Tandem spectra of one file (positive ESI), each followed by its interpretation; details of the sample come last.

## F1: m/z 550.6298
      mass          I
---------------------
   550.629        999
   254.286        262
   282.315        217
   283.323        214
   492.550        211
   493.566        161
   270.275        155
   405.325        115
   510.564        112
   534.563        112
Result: Tentative composition C38H80N+. RT = 587 s

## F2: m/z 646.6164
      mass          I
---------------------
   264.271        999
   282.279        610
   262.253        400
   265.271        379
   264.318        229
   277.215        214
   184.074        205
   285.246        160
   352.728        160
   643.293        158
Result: Tentative composition C42H80NO3+. This scan alone may not settle the call. Much of the strong signal is not assigned to this ion. RT = 596 s

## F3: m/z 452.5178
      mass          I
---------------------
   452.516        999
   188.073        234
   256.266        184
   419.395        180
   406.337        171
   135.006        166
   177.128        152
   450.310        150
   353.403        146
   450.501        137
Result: Tentative composition C31H66N+. This scan alone may not settle the call. Much of the strong signal is not assigned to this ion. RT = 609 s

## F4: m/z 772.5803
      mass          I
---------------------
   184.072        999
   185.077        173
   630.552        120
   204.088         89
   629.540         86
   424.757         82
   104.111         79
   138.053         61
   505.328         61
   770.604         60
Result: Tentative composition C43H83NO8P+. RT = 798 s.
Annotated peaks: 184.072 C5H15NO4P+ | 505.328 C26H50O7P+

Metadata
Species named by the depositors: Pseudomonas aeruginosa group
Acquired on: maXis
Sample: setting: pH 5.5; material: sputum culture in artificial CF medium
Dataset: WinCF pH Experiments
Tags: cystic fibrosis
Repository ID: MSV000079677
